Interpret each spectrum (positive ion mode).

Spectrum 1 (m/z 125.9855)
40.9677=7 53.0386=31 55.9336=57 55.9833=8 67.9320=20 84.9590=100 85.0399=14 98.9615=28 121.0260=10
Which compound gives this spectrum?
Likely inorganic or metal-containing ion. (p = 0.80). It comes off at 11 s.

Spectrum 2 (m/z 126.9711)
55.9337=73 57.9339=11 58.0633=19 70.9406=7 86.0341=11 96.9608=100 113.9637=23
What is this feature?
Likely inorganic or metal-containing ion. (p = 0.80). It comes off at 16 s.

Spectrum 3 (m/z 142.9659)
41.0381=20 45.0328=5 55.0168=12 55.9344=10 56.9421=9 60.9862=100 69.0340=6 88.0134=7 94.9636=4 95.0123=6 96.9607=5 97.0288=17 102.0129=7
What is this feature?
Tentative composition C3H5Cl2O2+. This scan alone may not settle the call. Some main peaks are unassigned, so the spectrum may be mixed. It comes off at 19 s.

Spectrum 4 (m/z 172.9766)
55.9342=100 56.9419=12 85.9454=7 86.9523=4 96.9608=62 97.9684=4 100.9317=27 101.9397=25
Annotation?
Likely inorganic or metal-containing ion. (p = 0.80). It comes off at 27 s.

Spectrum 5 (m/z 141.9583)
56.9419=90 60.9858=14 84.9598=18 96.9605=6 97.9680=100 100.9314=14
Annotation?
Likely inorganic or metal-containing ion. (p = 0.80). It comes off at 34 s.

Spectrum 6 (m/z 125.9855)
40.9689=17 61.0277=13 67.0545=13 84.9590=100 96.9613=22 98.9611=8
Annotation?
Likely inorganic or metal-containing ion. (p = 0.80). It comes off at 37 s.

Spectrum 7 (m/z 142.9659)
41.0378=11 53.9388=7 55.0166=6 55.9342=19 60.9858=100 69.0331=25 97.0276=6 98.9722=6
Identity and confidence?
Tentative composition C3H5Cl2O2+. Some main peaks are unassigned, so the spectrum may be mixed. It comes off at 46 s.

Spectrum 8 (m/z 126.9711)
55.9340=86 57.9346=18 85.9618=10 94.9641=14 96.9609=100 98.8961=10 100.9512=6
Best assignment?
Likely inorganic or metal-containing ion. (p = 0.80). It comes off at 64 s.

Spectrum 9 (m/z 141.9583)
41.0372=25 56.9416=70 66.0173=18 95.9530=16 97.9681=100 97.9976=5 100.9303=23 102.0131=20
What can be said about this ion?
Likely inorganic or metal-containing ion. (p = 0.80). It comes off at 77 s.

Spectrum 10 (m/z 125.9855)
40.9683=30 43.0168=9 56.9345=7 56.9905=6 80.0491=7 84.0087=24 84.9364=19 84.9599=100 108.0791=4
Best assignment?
Likely inorganic or metal-containing ion. (p = 0.80). It comes off at 80 s.

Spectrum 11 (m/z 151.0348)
66.0185=57 68.9819=33 110.0084=100(CH4NO5+ loss of C2H3N)
Identity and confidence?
Tentative composition C3H7N2O5+. This ion alone may not settle the call. (p = 0.71). It comes off at 81 s.

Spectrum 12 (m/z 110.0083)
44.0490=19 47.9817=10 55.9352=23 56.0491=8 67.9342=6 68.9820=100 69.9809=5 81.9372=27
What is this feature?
Likely inorganic or metal-containing ion. (p = 0.80). It comes off at 82 s.

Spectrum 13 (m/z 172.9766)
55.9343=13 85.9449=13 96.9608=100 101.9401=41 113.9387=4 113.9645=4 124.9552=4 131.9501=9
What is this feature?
Likely inorganic or metal-containing ion. (p = 0.80). It comes off at 83 s.

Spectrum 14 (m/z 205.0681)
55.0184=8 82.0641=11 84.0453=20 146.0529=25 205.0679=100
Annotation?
Tentative composition C6H14NaO6+. This scan alone may not settle the call. It comes off at 94 s.

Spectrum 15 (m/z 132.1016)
41.0380=37(C3H5+ loss of C3H9NO2) 43.0537=28(C3H7+ loss of C3H7NO2) 44.0491=81(C2H6N+ loss of C4H8O2) 45.0334=12(C2H5O+ loss of C4H9NO) 55.0177=6(C3H3O+ loss of C3H11NO) 57.0568=4 58.0647=11(C3H8N+ loss of C3H6O2) 61.0019=5 69.0695=27(C5H9+ loss of CH5NO2) 73.0645=5(C4H9O+ loss of C2H5NO) 86.0965=100(C5H12N+ loss of CH2O2)
What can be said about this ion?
Tentatively Isoleucine, CCC(C)C(N)C(=O)O or a related isomer (C6H13NO2, [M+H]+). (p = 0.65). It comes off at 101 s.
Chance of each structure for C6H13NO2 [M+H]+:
- 0.65 Isoleucine, CCC(C)C(N)C(=O)O
- 0.16 Leucine, CC(C)CC(N)C(=O)O
- 0.19 something else

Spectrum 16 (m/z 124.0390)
44.0119=5 53.0389=10(C4H5+ loss of C2HNO2) 67.9350=6 78.0340=47(C5H4N+ loss of CH2O2) 80.0494=100(C5H6N+ loss of CO2) 81.0523=14 106.0285=11(C6H4NO+ loss of H2O) 124.0388=61(precursor)
What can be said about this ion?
Likely nicotinic acid, O=C(O)c1cccnc1 (C6H5NO2, [M+H]+). (p = 0.86). It comes off at 111 s.
Chance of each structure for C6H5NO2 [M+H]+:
- 0.86 nicotinic acid, O=C(O)c1cccnc1
- 0.14 something else

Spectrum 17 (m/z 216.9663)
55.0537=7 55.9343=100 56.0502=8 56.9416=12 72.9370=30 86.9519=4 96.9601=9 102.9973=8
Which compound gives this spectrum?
Likely inorganic or metal-containing ion. (p = 0.80). It comes off at 111 s.

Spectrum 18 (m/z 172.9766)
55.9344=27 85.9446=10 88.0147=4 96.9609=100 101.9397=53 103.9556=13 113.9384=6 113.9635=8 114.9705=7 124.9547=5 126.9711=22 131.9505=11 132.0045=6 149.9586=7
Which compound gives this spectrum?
Likely inorganic or metal-containing ion. (p = 0.80). It comes off at 117 s.

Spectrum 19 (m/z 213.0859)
68.0208=7 70.0638=9 84.9584=6 96.9604=17 97.0773=8 125.0708=100(C6H9N2O+ loss of C3H4O3) 135.0800=6 153.0642=7 169.0060=5 195.0764=11(C9H11N2O3+ loss of H2O)
What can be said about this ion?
Tentatively O=C(O)CC1NC(=O)C2CCCN2C1=O or a related isomer (C9H12N2O4, [M+H]+). This scan alone may not settle the call. (p = 0.50). It comes off at 134 s.
Chance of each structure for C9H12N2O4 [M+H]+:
- 0.50 O=C(O)CC1NC(=O)C2CCCN2C1=O
- 0.50 something else

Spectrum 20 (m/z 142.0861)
41.0388=11(C3H5+) 42.0336=12(C2H4N+) 54.0331=9(C3H4N+ loss of C4H8O2) 56.0494=28(C3H6N+ loss of C4H6O2) 56.9422=46 68.0259=13 100.0754=100(C5H10NO+ loss of C2H2O)
Annotation?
The ion is C7H12NO2+. (p = 1.00). It comes off at 141 s.
Chance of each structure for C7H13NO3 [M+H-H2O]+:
- 0.26 C2:0 N-Acyl 5-aminovaleric acid, CC(=O)NCCCCC(=O)O
- 0.74 something else

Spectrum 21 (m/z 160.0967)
41.0380=11(C3H5+) 43.0174=25(C2H3O+) 44.0130=59(CH2NO+) 44.0495=8(C2H6N+) 53.0373=4 55.0541=67(C4H7+) 56.0491=100(C3H6N+) 57.0328=8(C3H5O+) 59.0490=7(C3H7O+) 72.0801=4(C4H10N+ loss of C3H4O3) 82.0651=19(C5H8N+ loss of C2H6O3) 100.0756=56(C5H10NO+ (piece *CCCNC(C)=O))
Identity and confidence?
Likely C2:0 N-Acyl 5-aminovaleric acid, CC(=O)NCCCCC(=O)O (C7H13NO3, [M+H]+). (p = 0.77). It comes off at 143 s.
Chance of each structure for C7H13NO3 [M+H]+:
- 0.77 C2:0 N-Acyl 5-aminovaleric acid, CC(=O)NCCCCC(=O)O
- 0.23 something else

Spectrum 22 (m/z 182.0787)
96.9766=16 108.9756=12 123.0452=5 136.0721=7(C6H11NNaO+ loss of CH2O2) 164.0334=5 182.0789=100(precursor)
Best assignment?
Tentative composition C7H13NNaO3+. (p = 0.66). It comes off at 147 s.
Chance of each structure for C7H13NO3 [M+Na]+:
- 0.18 2-methylbutyrylglycine, CCC(C)C(=O)NCC(=O)O
- 0.82 something else

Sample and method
Organism or sample type: Aspergillus section Flavi
MS platform: Agilent Quadrupole Time-of-Flight LC/MS
Preparation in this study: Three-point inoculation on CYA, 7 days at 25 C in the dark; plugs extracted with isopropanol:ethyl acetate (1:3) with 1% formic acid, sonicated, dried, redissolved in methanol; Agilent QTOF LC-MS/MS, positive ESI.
Sample metadata: extract: isopropanol:ethyl acetate (1:3) with 1% formic acid; time: 7 days; medium: Czapek yeast agar (CYA); material: agar culture plugs
Dataset: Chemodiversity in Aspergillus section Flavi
